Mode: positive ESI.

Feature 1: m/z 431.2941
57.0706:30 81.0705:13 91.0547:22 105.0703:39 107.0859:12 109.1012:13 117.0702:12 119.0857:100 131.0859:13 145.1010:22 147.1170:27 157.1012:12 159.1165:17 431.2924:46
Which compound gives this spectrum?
Ion formula probably C30H39O2+. Confidence 0.73. Energy setting: 27.5.

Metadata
Source given for the study: Ginkgo biloba
MS platform: Q Exactive
Data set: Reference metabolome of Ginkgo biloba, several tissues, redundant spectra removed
